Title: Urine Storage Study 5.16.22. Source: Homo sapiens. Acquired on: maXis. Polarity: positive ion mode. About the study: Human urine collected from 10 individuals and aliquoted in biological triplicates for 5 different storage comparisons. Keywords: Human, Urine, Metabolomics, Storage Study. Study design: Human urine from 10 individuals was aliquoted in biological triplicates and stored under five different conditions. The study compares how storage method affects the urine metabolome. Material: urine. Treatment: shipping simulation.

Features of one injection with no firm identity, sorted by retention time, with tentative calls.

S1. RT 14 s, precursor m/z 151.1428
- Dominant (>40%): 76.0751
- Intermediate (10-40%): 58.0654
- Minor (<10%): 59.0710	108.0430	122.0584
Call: Possibly a dimer of the ion at 76.0751. Small ions: 76.0751 C3H10NO+. Formula: undetermined. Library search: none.

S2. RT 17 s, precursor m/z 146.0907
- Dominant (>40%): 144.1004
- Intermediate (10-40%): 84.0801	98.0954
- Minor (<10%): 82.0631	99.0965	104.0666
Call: Best ion formula, uncertain: C5H12N3O2+. This scan alone may not settle the call. Much of the strong signal is not assigned to this ion.

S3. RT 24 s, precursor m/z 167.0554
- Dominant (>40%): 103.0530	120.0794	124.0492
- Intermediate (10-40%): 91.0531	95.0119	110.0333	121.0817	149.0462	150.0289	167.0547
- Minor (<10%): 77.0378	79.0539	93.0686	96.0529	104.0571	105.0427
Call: C6H7N4O2+; most likely C6H6N4O2 as [M+H]+. No structure assigned. Much of the strong signal is not assigned to this ion.

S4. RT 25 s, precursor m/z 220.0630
- Dominant (>40%): 84.0431 [C4H6NO+]	130.0481 [C5H8NO3+]	130.0635	218.0800
- Intermediate (10-40%): 88.0389 [C3H6NO2+]	107.0726	132.0434 [C8H6NO+]	134.0583 [C8H8NO+]	144.0804	157.0762	158.0572	174.0893
- Minor (<10%): 81.0568	85.0290 [C4H5O2+]	85.0474	91.0528 [C7H7+]	104.0490 [C7H6N+]	114.0358 [C5H8NS+]	124.0732	125.0222 [C6H5O3+]	131.0663	133.0478	146.0553	148.0725	158.0795 [C7H12NO3+]	175.0897	176.0694	176.1057
Call: C8H14NO4S+; most likely C8H13NO4S as [M+H]+. No structure assigned. Likely class: Carboxylic acids and derivatives.

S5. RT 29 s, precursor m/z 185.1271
- Dominant (>40%): 98.0583 [C5H8NO+]	126.0907 [C7H12NO+]
- Intermediate (10-40%): 118.0640 [C8H8N+]	170.0782
- Minor (<10%): 70.0646 [C4H8N+ pyrrolinium (proline/pyrrolidine immonium)]	125.1070 [C7H13N2+]	127.0929	137.0747	143.0709	166.0815
Call: [M+H]+ of C9H16N2O2, probably N-[3-(2-oxopyrrolidin-1-yl)propyl]acetamide, CC(=O)NCCCN1CCCC1=O. Likely class: Pyrrolidines.
Ranked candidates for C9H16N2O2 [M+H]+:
- 0.78 N-[3-(2-oxopyrrolidin-1-yl)propyl]acetamide, CC(=O)NCCCN1CCCC1=O
- 0.22 none of these

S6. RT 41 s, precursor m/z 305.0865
- Dominant (>40%): 129.0538 [C6H9O3+]
- Intermediate (10-40%): 85.0279 [C4H5O2+]	86.0939	101.0590 [C5H9O2+]	141.0159 [C6H5O4+]
- Minor (<10%): 72.0781	95.0112 [C5H3O2+]	98.0934	111.0436 [C6H7O2+]	113.0220 [C5H5O3+]	114.0694	125.0567	126.0526	132.1000	136.0611	142.0201	145.0580	261.1555
Call: C12H17O9+; most likely C12H16O9 as [M+H]+. No structure assigned. This scan alone may not settle the call.

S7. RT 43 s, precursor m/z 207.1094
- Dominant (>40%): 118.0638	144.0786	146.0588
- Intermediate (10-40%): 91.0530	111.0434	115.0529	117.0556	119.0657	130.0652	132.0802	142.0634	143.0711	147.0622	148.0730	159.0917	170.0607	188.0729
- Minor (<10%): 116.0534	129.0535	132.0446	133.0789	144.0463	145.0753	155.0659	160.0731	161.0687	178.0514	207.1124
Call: Ion formula C9H16N2NaO2+; adduct and structure open. This ion alone may not settle the call.

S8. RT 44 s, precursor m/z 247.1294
- Dominant (>40%): 107.0482 [C7H7O+]	146.0581 [C9H8NO+]
- Intermediate (10-40%): 85.0280 [C4H5O2+]	86.0964 [C5H12N+]	111.0428 [C6H7O2+]	118.0642 [C8H8N+]	132.1004 [C6H14NO2+]	135.0419 [C8H7O2+]	142.0635	144.0791	147.0614	155.1153 [C8H15N2O+]	170.0579	188.0684	201.1197
- Minor (<10%): 74.0229 [C2H4NO2+]	79.0529 [C6H7+]	83.0481 [C5H7O+]	95.0513	109.0304	119.0685	143.0746	153.0556	160.0747	171.0619
Call: C10H19N2O5+; most likely C10H18N2O5 as [M+H]+. No structure assigned. This scan alone may not settle the call.

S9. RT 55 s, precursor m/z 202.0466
- Dominant (>40%): 118.0645 [C8H8N+]	143.0717	146.0589
- Intermediate (10-40%): 91.0535 [C7H7+]	115.0539 [C9H7+]	117.0572	130.0641	132.0784	142.0638	144.0810	159.0912	170.0593	188.0688
- Minor (<10%): 132.9684	155.0580	160.0710
Call: Best ion formula, uncertain: C9H9NNaO3+. Possibly formed in the source.

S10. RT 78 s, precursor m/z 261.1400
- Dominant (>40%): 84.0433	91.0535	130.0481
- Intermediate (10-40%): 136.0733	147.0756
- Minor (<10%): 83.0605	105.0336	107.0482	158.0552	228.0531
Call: Small ions: 91.0535 C7H7+, 83.0605 C4H7N2+. Formula: undetermined. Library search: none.

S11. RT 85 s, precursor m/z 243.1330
- Dominant (>40%): 105.0323 [C7H5O+]	106.0357
- Intermediate (10-40%): 78.0409	84.0435 [C4H6NO+]	130.0488 [C5H8NO3+]
- Minor (<10%): 77.0386 [C6H5+]	85.0265 [C4H5O2+]	95.0495 [C6H7O+]	107.0395	134.0954 [C9H12N+]	181.0683
Call: Best ion formula, uncertain: C11H19N2O4+.

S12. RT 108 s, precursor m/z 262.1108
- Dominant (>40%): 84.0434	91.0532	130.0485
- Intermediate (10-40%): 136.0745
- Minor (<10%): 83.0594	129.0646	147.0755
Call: Tentative formulas, best first: C11H20NO4S+ (75% of fragment height). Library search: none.

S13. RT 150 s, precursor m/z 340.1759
- Dominant (>40%): 136.0737 [C8H10NO+]	137.0586 [C8H9O2+]	164.0697 [C9H10NO2+]
- Intermediate (10-40%): 85.0269 [C4H5O2+]	138.0614	162.0551	166.0842 [C9H12NO2+]	179.0698 [C10H11O3+]	340.1755 [C17H26NO6+ (precursor)]
- Minor (<10%): 105.0682 [C8H9+]	113.0206	118.0625	121.0640 [C8H9O+]	134.0550	141.0191	144.0448	144.1018 [C7H14NO2+]	145.0481 [C6H9O4+]	148.0744 [C9H10NO+]	150.0556	160.0732 [C10H10NO+]	163.0751 [C10H11O2+]	246.0423	247.0465	248.0563	258.0488	294.0466	306.0449
Call: C17H26NO6+; most likely C17H25NO6 as [M+H]+. No structure assigned.
Ranked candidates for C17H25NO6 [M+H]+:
- 0.13 COc1cc(CCC(=O)OC(CC(=O)[O-])C[N+](C)(C)C)ccc1O (in silico)
- 0.87 none of these

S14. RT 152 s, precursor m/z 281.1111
- Dominant (>40%): 92.0482 [C6H6N+]	107.0479 [C7H7O+]	108.0437 [C6H6NO+]	124.0853	156.0097	170.0432 [C7H8NO4+]	204.0422
- Intermediate (10-40%): 77.0382 [C6H5+]	84.0433 [C4H6NO+]	105.0428 [C6H5N2+]	114.0540 [C5H8NO2+]	122.0693	152.0688 [C8H10NO2+]	186.0324	213.1129
- Minor (<10%): 68.0487 [C4H6N+]	79.0530 [C6H7+]	93.0518	95.0499	96.0441 [C5H6NO+]	109.0476	110.0594 [C6H8NO+]	124.0366	125.0883	130.0478 [C5H8NO3+]	147.0441 [C9H7O2+]	157.0126	205.0453
Call: C13H17N2O5+; most likely C13H16N2O5 as [M+H]+. No structure assigned.
Ranked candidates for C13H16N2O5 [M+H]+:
- 0.22 5-amino-5-oxo-2-[(2-phenoxyacetyl)amino]pentanoic acid, NC(=O)CCC(NC(=O)COc1ccccc1)C(=O)O (in silico)
- 0.78 none of these

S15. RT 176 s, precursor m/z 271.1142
- Dominant (>40%): 85.0277 [C4H5O2+]
- Intermediate (10-40%): 84.0444	105.0685 [C8H9+]	130.0515	149.0772	213.1129	227.1175
- Minor (<10%): 95.0843 [C7H11+]	107.0846 [C8H11+]	111.0788 [C7H11O+]	119.0450 [C6H8NaO+]	135.0776 [C7H12NaO+]	137.0605	144.1004	151.0756	164.1061	175.0691	191.1018 [C10H16NaO2+]	226.0869
Call: Best ion formula, uncertain: C11H20NaO6+. The call may need more than this one scan.

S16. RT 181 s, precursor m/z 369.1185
- Dominant (>40%): 177.0535 [C10H9O3+]
- Intermediate (10-40%): 149.0575 [C9H9O2+]	178.0574
- Minor (<10%): 117.0327 [C8H5O+]	145.0284 [C9H5O2+]	163.0377 [C9H7O3+]
Call: [M+H]+ of C17H20O9; best candidate, uncertain: 3-O-Feruloylquinic acid, COc1cc(C=CC(=O)OC2CC(O)(C(=O)O)CC(O)C2O)ccc1O. Likely class: Organooxygen compounds.
Ranked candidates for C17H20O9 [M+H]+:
- 0.67 3-O-Feruloylquinic acid, COc1cc(C=CC(=O)OC2CC(O)(C(=O)O)CC(O)C2O)ccc1O
- 0.08 COc1ccc(C=CC(=O)OC2CC(O)(C(=O)O)CC(O)C2O)cc1O
- 0.04 4-Feruloylquinic acid, COc1cc(C=CC(=O)OC2C(O)CC(O)(C(=O)O)CC2O)ccc1O
- 0.21 none of these

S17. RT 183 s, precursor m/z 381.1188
- Dominant (>40%): 205.0844 [C12H13O3+]
- Intermediate (10-40%): 167.1059 [C10H15O2+]	206.0877	207.0673	207.0996 [C12H15O3+]
- Minor (<10%): 113.0195	130.0626	141.0189	159.1199	171.0721	171.0973	206.1270
Call: Best ion formula, uncertain: C18H21O9+.

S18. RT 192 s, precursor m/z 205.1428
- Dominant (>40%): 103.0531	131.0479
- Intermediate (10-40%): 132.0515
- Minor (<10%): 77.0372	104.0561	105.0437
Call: C10H21O4+; most likely C10H20O4 as [M+H]+. No structure assigned. Much of the strong signal is not assigned to this ion.

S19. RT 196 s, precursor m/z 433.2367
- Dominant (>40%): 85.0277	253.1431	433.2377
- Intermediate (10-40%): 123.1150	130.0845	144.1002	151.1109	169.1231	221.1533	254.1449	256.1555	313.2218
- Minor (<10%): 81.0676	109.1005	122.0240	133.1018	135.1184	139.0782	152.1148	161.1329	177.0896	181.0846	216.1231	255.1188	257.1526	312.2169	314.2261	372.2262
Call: Small ions: 109.1005 C8H13+, 85.0277 C4H5O2+. Formula: undetermined. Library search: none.
